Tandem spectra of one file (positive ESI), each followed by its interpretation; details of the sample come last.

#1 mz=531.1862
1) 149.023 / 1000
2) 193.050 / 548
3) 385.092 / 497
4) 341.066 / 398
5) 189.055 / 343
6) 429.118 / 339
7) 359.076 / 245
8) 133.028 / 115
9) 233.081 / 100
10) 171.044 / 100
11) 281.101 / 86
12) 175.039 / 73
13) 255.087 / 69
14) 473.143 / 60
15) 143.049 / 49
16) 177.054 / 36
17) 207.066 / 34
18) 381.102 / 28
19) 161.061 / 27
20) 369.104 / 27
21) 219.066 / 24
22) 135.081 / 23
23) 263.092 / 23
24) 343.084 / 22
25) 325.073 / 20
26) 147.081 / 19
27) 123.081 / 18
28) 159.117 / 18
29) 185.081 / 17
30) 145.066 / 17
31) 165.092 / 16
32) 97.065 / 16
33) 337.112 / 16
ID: Best ion formula, uncertain: C27H31O11+. Estimated probability 0.64. Elutes at 13.9 min.
Assigned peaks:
m/z 133.028 C8H5O2+
m/z 143.049 C10H7O+
m/z 149.023 C8H5O3+
m/z 171.044 C11H7O2+
m/z 175.039 C10H7O3+
m/z 189.055 C11H9O3+
m/z 193.050 C10H9O4+
m/z 233.081 C13H13O4+
m/z 255.087 C12H15O6+
m/z 281.101 C14H17O6+
m/z 341.066 C18H13O7+
m/z 359.076 C18H15O8+
m/z 385.092 C20H17O8+
m/z 429.118 C22H21O9+
m/z 473.143 C24H25O10+ loss of C3H6O

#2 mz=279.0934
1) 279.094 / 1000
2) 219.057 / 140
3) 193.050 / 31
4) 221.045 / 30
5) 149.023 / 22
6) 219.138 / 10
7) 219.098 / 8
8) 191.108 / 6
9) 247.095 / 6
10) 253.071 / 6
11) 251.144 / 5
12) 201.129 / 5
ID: Ion formula C18H16OP+; adduct and structure open. Elutes at 13.5 min.

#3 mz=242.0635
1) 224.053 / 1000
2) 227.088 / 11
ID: Ion C14H12NOS+, likely [M+H]+ of C14H11NOS; structure open. Estimated probability 0.76. Elutes at 13.5 min.
Assigned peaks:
m/z 224.053 C14H10NS+ loss of H2O
Possible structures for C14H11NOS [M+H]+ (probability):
1,3-benzothiazol-2-yl(phenyl)methanol, OC(c1ccccc1)c1nc2ccccc2s1 0.29
not listed 0.71

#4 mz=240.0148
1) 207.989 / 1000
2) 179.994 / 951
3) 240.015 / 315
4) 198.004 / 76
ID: [M+H]+ of C10H9NO2S2, probably methyl 2-(1,3-benzothiazol-2-ylsulfanyl)acetate, COC(=O)CSc1nc2ccccc2s1. Likely class: Benzothiazoles. Estimated probability 0.80. Elutes at 14.4 min.
Assigned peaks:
m/z 179.994 C8H6NS2+ loss of C2H4O2
m/z 198.004 C8H8NOS2+ loss of C2H2O
m/z 207.989 C9H6NOS2+ loss of CH4O
m/z 240.015 precursor
Possible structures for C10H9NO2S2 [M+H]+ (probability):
methyl 2-(1,3-benzothiazol-2-ylsulfanyl)acetate, COC(=O)CSc1nc2ccccc2s1 0.80
not listed 0.20

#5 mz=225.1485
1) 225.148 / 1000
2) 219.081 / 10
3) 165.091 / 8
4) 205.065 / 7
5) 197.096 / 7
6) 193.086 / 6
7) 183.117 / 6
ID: Best ion formula, uncertain: C13H21O3+. This scan alone may not settle the call. Elutes at 13.3 min.

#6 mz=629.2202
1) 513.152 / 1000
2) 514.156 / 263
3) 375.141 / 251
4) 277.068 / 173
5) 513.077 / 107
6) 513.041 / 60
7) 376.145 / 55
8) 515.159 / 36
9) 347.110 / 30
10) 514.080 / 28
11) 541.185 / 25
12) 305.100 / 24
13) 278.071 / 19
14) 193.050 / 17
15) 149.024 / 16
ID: Ion C30H38NaO13+, likely [M+Na]+ of C30H38O13; structure open. This scan alone may not settle the call. Estimated probability 0.92. Elutes at 14.1 min.
Assigned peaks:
m/z 277.068 C12H14NaO6+
m/z 375.141 C18H24NaO7+

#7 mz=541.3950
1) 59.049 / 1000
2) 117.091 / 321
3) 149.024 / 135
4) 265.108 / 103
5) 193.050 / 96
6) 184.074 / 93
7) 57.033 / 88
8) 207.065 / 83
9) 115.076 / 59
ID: [M+H]+ of C27H56O10; best candidate, uncertain: PPG (9), CC(O)COC(C)COC(C)COC(C)COC(C)COC(C)COC(C)COC(C)COC(C)CO. Likely class: Organooxygen compounds. Estimated probability 0.59. Elutes at 14.3 min.
Assigned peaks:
m/z 57.033 C3H5O+
m/z 59.049 C3H7O+
m/z 115.076 C6H11O2+
m/z 117.091 C6H13O2+
m/z 149.024 C8H5O3+
m/z 193.050 C10H9O4+
m/z 207.065 C11H11O4+
Possible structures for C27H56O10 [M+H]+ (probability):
PPG (9), CC(O)COC(C)COC(C)COC(C)COC(C)COC(C)COC(C)COC(C)COC(C)CO 0.59
not listed 0.41

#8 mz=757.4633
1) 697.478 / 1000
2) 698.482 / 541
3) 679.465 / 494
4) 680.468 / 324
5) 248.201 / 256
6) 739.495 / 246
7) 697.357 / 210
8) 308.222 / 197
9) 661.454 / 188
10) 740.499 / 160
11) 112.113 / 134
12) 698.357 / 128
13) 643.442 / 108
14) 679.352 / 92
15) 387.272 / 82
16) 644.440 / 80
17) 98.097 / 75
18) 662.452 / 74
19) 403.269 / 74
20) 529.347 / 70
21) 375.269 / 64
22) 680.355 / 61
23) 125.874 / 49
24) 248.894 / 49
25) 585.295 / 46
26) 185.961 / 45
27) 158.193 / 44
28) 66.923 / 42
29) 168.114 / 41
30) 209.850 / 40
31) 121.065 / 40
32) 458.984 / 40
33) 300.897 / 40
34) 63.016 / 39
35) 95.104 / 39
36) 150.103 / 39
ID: Best ion formula, uncertain: C42H65N2O10+. This scan alone may not settle the call. Elutes at 13.8 min.

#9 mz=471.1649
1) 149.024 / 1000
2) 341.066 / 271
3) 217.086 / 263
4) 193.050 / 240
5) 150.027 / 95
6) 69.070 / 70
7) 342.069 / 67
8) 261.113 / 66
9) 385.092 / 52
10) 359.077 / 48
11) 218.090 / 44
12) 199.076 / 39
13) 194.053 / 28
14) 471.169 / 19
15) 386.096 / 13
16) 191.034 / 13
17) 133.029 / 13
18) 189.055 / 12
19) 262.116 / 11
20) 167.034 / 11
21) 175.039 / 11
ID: Best ion formula, uncertain: C25H27O9+. This ion alone may not settle the call. Estimated probability 0.81. Elutes at 14.5 min.
Assigned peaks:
m/z 69.070 C5H9+
m/z 149.024 C8H5O3+
m/z 193.050 C10H9O4+
m/z 217.086 C13H13O3+
m/z 261.113 C15H17O4+
m/z 341.066 C18H13O7+
m/z 359.077 C18H15O8+
m/z 385.092 C20H17O8+ loss of C5H10O
m/z 471.169 precursor

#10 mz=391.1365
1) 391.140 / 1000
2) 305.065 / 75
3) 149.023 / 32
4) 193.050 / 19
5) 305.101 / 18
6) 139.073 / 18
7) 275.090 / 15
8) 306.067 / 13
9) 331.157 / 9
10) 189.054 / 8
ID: Candidate ion formulas, none certain: C18H24NaO8+ (score 0.62, explains 74%). The first would be C18H24O8 as [M+Na]+. Under C18H24NaO8+: fragment formulas: 305.101 C14H18NaO6+, 193.050 C10H9O4+, 189.054 C11H9O3+, 149.023 C8H5O3+, 139.073 C6H12NaO2+. Elutes at 13.3 min.

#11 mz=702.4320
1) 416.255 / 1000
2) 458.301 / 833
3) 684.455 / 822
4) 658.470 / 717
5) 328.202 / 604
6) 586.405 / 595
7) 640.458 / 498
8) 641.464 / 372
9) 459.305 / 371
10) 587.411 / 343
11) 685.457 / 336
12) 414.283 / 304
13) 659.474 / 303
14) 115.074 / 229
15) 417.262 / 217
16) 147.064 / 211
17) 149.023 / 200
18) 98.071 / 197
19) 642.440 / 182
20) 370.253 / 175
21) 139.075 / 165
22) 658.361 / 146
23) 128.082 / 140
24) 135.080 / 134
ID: Ion C38H60N3O9+, likely [M+H]+ of C38H59N3O9; structure open. This scan alone may not settle the call. Estimated probability 0.73. Elutes at 13.7 min.
Assigned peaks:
m/z 98.071 C4H8N3+
m/z 128.082 C5H10N3O+
m/z 135.080 C9H11O+
m/z 139.075 C8H11O2+
m/z 147.064 C6H11O4+
m/z 149.023 C8H5O3+
m/z 328.202 C19H26N3O2+
m/z 370.253 C27H32N+
m/z 416.255 C23H34N3O4+
m/z 458.301 C26H40N3O4+
m/z 586.405 C30H56N3O8+

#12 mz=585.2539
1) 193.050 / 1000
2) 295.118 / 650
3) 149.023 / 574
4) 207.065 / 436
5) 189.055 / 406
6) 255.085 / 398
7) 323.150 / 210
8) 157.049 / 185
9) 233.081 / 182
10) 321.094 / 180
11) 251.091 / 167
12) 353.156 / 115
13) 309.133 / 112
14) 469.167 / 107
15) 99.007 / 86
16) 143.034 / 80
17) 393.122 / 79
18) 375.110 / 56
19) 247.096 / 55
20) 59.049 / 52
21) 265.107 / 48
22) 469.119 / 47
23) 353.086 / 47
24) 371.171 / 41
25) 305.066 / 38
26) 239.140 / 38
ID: Ion C28H41O13+, likely [M+H]+ of C28H40O13; structure open. This ion alone may not settle the call. Estimated probability 0.75. Elutes at 13.6 min.
Assigned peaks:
m/z 59.049 C3H7O+
m/z 99.007 C4H3O3+
m/z 143.034 C6H7O4+
m/z 149.023 C8H5O3+
m/z 157.049 C7H9O4+
m/z 189.055 C11H9O3+
m/z 193.050 C10H9O4+
m/z 207.065 C11H11O4+
m/z 233.081 C13H13O4+
m/z 247.096 C14H15O4+
m/z 251.091 C13H15O5+
m/z 255.085 C12H15O6+
m/z 265.107 C14H17O5+
m/z 295.118 C15H19O6+
m/z 309.133 C16H21O6+
m/z 353.086 C16H17O9+
m/z 371.171 C18H27O8+

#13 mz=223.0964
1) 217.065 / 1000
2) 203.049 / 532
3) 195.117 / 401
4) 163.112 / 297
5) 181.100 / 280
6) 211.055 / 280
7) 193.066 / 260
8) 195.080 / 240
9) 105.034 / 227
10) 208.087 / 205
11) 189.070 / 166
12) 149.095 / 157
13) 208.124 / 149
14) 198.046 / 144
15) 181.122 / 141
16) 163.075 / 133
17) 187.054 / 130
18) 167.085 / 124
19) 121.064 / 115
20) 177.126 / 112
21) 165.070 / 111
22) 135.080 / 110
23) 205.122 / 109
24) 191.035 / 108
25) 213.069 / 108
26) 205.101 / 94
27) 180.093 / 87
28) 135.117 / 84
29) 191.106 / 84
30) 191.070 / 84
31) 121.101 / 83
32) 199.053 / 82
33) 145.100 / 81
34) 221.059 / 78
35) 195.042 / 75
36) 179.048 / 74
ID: Ion formula C12H15O4+; adduct and structure open. This scan alone may not settle the call. Elutes at 14.0 min.

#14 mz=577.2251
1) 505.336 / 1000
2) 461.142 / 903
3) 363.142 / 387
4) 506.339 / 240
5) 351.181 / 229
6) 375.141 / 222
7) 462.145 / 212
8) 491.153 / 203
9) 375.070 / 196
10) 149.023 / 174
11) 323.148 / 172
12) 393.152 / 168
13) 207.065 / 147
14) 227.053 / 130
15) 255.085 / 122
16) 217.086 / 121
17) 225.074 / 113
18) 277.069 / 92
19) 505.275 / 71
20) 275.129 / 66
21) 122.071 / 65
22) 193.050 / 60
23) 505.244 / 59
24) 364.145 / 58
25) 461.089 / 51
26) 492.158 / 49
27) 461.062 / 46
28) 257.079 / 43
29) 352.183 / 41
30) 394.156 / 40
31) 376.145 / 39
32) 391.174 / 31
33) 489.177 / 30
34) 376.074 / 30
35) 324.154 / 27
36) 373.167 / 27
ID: Ion C27H38NaO12+, likely [M+Na]+ of C27H38O12; structure open. Estimated probability 0.89. Elutes at 14.4 min.
Assigned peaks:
m/z 149.023 C8H5O3+
m/z 193.050 C10H9O4+
m/z 207.065 C11H11O4+
m/z 217.086 C13H13O3+
m/z 225.074 C9H14NaO5+
m/z 227.053 C8H12NaO6+
m/z 255.085 C10H16NaO6+
m/z 257.079 C13H14NaO4+
m/z 275.129 C16H19O4+
m/z 277.069 C12H14NaO6+
m/z 323.148 C17H23O6+
m/z 351.181 C19H27O6+
m/z 363.142 C17H24NaO7+
m/z 375.070 C16H16NaO9+
m/z 375.141 C18H24NaO7+
m/z 393.152 C18H26NaO8+
m/z 461.142 C21H26NaO10+

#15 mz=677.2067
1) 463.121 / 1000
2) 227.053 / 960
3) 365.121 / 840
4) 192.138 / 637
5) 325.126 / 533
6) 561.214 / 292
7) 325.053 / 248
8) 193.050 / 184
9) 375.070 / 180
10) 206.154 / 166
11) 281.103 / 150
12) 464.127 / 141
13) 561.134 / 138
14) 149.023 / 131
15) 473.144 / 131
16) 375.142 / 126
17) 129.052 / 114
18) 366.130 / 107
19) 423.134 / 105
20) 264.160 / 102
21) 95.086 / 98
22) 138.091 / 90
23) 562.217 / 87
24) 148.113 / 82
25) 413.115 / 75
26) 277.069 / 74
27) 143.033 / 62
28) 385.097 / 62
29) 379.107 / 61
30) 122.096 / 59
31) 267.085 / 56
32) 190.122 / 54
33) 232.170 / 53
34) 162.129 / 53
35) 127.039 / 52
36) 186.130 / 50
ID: Ion C30H38NaO16+, likely [M+Na]+ of C30H38O16; structure open. This scan alone may not settle the call. Estimated probability 0.83. Elutes at 13.8 min.
Assigned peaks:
m/z 95.086 C7H11+
m/z 127.039 C6H7O3+
m/z 129.052 C4H10NaO3+
m/z 143.033 C6H7O4+
m/z 149.023 C8H5O3+
m/z 193.050 C10H9O4+
m/z 227.053 C8H12NaO6+
m/z 281.103 C14H17O6+
m/z 325.053 C12H14NaO9+
m/z 325.126 C14H22NaO7+
m/z 365.121 C16H22NaO8+
m/z 366.130 C16H23NaO8+•
m/z 375.142 C18H24NaO7+
m/z 379.107 C11H23O14+
m/z 385.097 C13H21O13+
m/z 423.134 C13H27O15+
m/z 463.121 C20H24NaO11+
m/z 473.144 C24H25O10+

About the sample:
Source given for the study: environmental samples
MS platform: Q Exactive
Preparation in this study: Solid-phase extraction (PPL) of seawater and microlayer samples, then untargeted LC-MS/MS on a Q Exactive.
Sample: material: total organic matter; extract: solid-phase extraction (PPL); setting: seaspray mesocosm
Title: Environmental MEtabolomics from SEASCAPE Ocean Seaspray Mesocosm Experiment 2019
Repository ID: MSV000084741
